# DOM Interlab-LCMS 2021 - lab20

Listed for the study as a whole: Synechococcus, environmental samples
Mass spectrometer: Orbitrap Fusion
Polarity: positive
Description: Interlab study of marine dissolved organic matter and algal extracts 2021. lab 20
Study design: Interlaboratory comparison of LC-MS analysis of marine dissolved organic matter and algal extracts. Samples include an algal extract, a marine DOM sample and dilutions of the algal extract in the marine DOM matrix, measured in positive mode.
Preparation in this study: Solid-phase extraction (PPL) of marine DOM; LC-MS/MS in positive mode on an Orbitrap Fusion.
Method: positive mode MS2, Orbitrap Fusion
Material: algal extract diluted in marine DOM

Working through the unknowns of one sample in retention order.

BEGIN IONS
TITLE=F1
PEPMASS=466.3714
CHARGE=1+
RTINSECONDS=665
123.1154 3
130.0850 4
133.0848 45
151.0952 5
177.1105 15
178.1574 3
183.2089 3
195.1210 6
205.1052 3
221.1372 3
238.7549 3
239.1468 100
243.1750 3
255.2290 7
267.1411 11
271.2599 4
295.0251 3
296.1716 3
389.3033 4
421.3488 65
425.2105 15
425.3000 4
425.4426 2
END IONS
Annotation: Likely formula C24H48O7 ([M+NH4]+, ion C24H52NO7+). (p = 0.71).
Assigned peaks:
  151.0952: C6H15O4+
  195.1210: C8H19O5+
  239.1468: C10H23O6+
  255.2290: C16H31O2+
  267.1411: C11H23O7+ (C13H29N lost)
  421.3488: C23H49O6+ (CH3NO lost)

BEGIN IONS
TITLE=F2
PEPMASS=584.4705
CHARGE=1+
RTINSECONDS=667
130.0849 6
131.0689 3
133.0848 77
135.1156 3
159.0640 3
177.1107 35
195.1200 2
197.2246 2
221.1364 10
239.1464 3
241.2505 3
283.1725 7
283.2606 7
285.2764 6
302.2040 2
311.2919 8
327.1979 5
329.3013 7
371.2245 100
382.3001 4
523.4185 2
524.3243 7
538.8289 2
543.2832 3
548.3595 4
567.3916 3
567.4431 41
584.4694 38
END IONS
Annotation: Likely formula C30H62O9 ([M+NH4]+, ion C30H66NO9+). (p = 0.78).
Structure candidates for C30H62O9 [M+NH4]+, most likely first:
  43% CCCCCCCCCCCCCCOCCOCCOCCOCCOCCOCCOCCOCCO
  5% CCCCCCCCCCCCC(C)OCCOCCOCCOCCOCCOCCOCCOCCO (in silico)
  52% other
Assigned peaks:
  133.0848: C6H13O3+
  177.1107: C8H17O4+
  221.1364: C10H21O5+
  283.1725: C12H27O7+
  283.2606: C18H35O2+
  285.2764: C18H37O2+
  311.2919: C20H39O2+
  327.1979: C14H31O8+
  371.2245: C16H35O9+
  567.4431: C30H63O9+ (NH3 lost)
  584.4694: precursor

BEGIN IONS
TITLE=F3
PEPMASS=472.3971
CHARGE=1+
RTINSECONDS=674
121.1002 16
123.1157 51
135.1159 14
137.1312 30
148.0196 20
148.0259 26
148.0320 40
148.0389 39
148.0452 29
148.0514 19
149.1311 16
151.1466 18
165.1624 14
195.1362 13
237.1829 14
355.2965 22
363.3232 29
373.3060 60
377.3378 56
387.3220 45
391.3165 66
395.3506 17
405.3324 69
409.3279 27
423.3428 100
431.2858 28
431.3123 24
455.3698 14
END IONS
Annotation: Tentative composition C27H54NO5+. (p = 0.57).
Assigned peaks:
  121.1002: C9H13+
  123.1157: C9H15+
  135.1159: C10H15+
  137.1312: C10H17+
  148.0514: C9H8O2+•
  149.1311: C11H17+
  151.1466: C11H19+
  165.1624: C12H21+
  195.1362: C12H19O2+
  237.1829: C15H25O2+
  355.2965: C25H39O+ (C2H15NO4 lost)
  363.3232: C24H43O2+ (C3H11NO3 lost)
  373.3060: C25H41O2+ (C2H13NO3 lost)
  377.3378: C25H45O2+ (C2H9NO3 lost)
  387.3220: C26H43O2+ (CH11NO3 lost)
  391.3165: C25H43O3+ (C2H11NO2 lost)
  405.3324: C26H45O3+ (CH9NO2 lost)
  409.3279: C25H45O4+ (C2H9NO lost)
  423.3428: C26H47O4+ (CH7NO lost)
  455.3698: C27H51O5+ (NH3 lost)

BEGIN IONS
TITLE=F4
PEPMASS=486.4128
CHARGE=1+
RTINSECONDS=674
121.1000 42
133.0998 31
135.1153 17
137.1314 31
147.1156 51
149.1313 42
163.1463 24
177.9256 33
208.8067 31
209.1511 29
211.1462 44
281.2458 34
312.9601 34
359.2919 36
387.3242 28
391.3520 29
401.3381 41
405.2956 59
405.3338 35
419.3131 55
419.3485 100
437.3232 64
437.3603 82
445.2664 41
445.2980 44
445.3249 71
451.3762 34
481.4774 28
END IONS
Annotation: Tentative composition C28H56NO5+. (p = 0.57).
Assigned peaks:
  121.1000: C9H13+
  133.0998: C10H13+
  135.1153: C10H15+
  137.1314: C10H17+
  147.1156: C11H15+
  149.1313: C11H17+
  163.1463: C12H19+
  209.1511: C13H21O2+
  211.1462: C16H19+
  281.2458: C18H33O2+
  401.3381: C27H45O2+ (CH11NO3 lost)
  405.3338: C26H45O3+ (C2H11NO2 lost)
  419.3485: C27H47O3+ (CH9NO2 lost)
  437.3603: C27H49O4+ (CH7NO lost)

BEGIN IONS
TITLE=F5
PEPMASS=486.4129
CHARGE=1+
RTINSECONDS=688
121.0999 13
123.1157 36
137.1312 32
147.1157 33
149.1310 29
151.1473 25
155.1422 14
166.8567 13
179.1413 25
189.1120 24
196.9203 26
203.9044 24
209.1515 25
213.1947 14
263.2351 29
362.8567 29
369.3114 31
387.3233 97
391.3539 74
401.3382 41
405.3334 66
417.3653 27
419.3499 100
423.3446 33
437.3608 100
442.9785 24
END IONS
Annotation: Tentative composition C28H56NO5+. A better scan would help confirm this. (p = 0.61).
Assigned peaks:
  121.0999: C9H13+
  123.1157: C9H15+
  137.1312: C10H17+
  147.1157: C11H15+
  149.1310: C11H17+
  151.1473: C11H19+
  155.1422: C10H19O+
  179.1413: C12H19O+
  209.1515: C13H21O2+
  263.2351: C18H31O+
  369.3114: C26H41O+ (C2H15NO4 lost)
  387.3233: C26H43O2+ (C2H13NO3 lost)
  391.3539: C26H47O2+ (C2H9NO3 lost)
  401.3382: C27H45O2+ (CH11NO3 lost)
  405.3334: C26H45O3+ (C2H11NO2 lost)
  419.3499: C27H47O3+ (CH9NO2 lost)
  423.3446: C26H47O4+ (C2H9NO lost)

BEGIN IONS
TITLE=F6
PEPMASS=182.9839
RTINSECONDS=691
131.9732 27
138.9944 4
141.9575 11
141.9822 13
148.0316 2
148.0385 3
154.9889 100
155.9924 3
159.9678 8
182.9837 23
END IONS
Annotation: Likely inorganic or metal-containing ion. A better scan would help confirm this. (p = 0.78)

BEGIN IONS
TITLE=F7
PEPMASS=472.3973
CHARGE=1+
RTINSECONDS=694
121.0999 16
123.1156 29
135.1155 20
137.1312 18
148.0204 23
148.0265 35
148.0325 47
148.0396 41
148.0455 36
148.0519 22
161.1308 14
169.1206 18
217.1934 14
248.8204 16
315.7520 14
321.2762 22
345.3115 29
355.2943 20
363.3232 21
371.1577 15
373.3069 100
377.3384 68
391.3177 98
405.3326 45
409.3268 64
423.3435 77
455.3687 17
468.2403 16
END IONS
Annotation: Likely formula C27H50O5 ([M+NH4]+, ion C27H54NO5+). A better scan would help confirm this. (p = 0.83).
Assigned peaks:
  121.0999: C9H13+
  123.1156: C9H15+
  135.1155: C10H15+
  137.1312: C10H17+
  161.1308: C12H17+
  169.1206: C10H17O2+
  217.1934: C16H25+
  345.3115: C24H41O+ (C3H13NO4 lost)
  363.3232: C24H43O2+ (C3H11NO3 lost)
  373.3069: C25H41O2+ (C2H13NO3 lost)
  377.3384: C25H45O2+ (C2H9NO3 lost)
  391.3177: C25H43O3+ (C2H11NO2 lost)
  405.3326: C26H45O3+ (CH9NO2 lost)
  409.3268: C25H45O4+ (C2H9NO lost)
  423.3435: C26H47O4+ (CH7NO lost)
  455.3687: C27H51O5+ (NH3 lost)

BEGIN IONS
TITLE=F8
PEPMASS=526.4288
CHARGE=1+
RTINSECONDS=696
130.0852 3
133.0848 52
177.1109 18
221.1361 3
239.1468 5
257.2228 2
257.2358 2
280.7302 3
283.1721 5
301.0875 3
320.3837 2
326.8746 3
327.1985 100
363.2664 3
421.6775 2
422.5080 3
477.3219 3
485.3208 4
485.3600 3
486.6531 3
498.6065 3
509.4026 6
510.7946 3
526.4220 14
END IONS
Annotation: Likely formula C27H56O8 ([M+NH4]+, ion C27H60NO8+). Class: Organooxygen compounds. (p = 0.88).
Assigned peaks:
  239.1468: C10H23O6+
  283.1721: C12H27O7+
  327.1985: C14H31O8+ (C13H29N lost)
  526.4220: precursor
